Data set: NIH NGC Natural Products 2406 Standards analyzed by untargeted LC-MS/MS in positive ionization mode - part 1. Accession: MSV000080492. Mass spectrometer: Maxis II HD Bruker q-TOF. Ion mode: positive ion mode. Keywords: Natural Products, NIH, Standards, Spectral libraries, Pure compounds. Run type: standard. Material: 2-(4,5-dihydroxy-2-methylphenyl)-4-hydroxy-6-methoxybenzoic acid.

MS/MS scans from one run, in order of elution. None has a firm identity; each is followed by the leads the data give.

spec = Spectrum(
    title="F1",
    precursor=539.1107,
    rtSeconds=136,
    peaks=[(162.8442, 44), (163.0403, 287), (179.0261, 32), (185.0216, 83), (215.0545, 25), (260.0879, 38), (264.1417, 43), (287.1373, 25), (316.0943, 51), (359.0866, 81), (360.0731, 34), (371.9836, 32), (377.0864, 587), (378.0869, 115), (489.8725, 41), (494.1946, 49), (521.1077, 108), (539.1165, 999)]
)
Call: [M+Na]+ of C25H24O12; best candidate, uncertain: Isochlorogenic acid A, O=C(C=Cc1ccc(O)c(O)c1)OC1CC(O)(C(=O)O)CC(OC(=O)C=Cc2ccc(O)c(O)c2)C1O. Estimated probability 0.57.
Peaks: 163.0403: C9H7O3+; 287.1373: C19H20NaO+; 359.0866: C20H16NaO5+; 521.1077: C25H22NaO11+; 539.1165: precursor
Possible structures for C25H24O12 [M+Na]+ (probability): Isochlorogenic acid A, O=C(C=Cc1ccc(O)c(O)c1)OC1CC(O)(C(=O)O)CC(OC(=O)C=Cc2ccc(O)c(O)c2)C1O (0.57); 3,4-di-O-caffeoylquinic acid, O=C(C=Cc1ccc(O)c(O)c1)OC1CC(O)(C(=O)O)CC(O)C1OC(=O)C=Cc1ccc(O)c(O)c1 (0.08); O=C(C=Cc1cc(O)cc(O)c1)OC1CC(O)(C(=O)O)CC(OC(=O)C=Cc2ccc(O)c(O)c2)C1O (0.05); Cynarin, O=C(C=Cc1ccc(O)c(O)c1)OC1CC(OC(=O)C=Cc2ccc(O)c(O)c2)(C(=O)O)CC(O)C1O (0.05); 1,4-Dicaffeoylquinic acid, O=C(C=Cc1ccc(O)c(O)c1)OC1C(O)CC(OC(=O)C=Cc2ccc(O)c(O)c2)(C(=O)O)CC1O (0.04); not listed (0.21)

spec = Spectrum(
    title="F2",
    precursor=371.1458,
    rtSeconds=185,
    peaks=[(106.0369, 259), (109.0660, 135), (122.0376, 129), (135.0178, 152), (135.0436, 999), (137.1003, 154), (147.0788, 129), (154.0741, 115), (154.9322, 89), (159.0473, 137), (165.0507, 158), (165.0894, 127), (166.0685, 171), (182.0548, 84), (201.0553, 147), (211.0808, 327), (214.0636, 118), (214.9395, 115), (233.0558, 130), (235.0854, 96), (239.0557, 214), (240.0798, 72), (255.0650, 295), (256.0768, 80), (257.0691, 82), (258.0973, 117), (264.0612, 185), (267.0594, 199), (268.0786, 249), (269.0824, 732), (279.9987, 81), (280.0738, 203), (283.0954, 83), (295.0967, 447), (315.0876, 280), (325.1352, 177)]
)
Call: C21H23O6+; most likely C21H22O6 as [M+H]+. No structure assigned. This scan alone may not settle the call. Estimated probability 0.84.
Peaks: 109.0660: C7H9O+; 135.0436: C8H7O2+; 147.0788: C10H11O+; 165.0894: C10H13O2+; 201.0553: C12H9O3+; 239.0557: C11H11O6+; 255.0650: C15H11O4+; 269.0824: C16H13O4+; 283.0954: C17H15O4+; 295.0967: C18H15O4+; 315.0876: C17H15O6+

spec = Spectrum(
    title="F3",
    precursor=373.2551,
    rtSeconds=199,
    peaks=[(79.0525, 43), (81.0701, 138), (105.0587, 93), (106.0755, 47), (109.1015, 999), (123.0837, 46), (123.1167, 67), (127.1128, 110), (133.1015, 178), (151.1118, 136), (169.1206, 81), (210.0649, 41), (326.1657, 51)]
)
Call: Ion formula C20H37O6+; adduct and structure open. This scan alone may not settle the call. Estimated probability 0.97.
Peaks: 79.0525: C6H7+; 81.0701: C6H9+; 109.1015: C8H13+; 123.1167: C9H15+; 127.1128: C8H15O+; 133.1015: C10H13+; 151.1118: C10H15O+; 169.1206: C10H17O2+
Possible structures (probability): verbalactone, CCCCCC1CC(O)CC(=O)OC(CCCCC)CC(O)CC(=O)O1 as [M+H]+ (0.08); 4-Hydroxy-10-methyl-2-oxecanone, CC1CCCCCC(O)CC(=O)O1 as [2M+H]+ (0.04); 4-hydroxy-6-(3-methylbutyl)oxan-2-one, CC(C)CCC1CC(O)CC(=O)O1 as [2M+H]+ (0.03); 4-hydroxy-6-pentyloxan-2-one, CCCCCC1CC(O)CC(=O)O1 as [2M+H]+ (0.03); not listed (0.82)
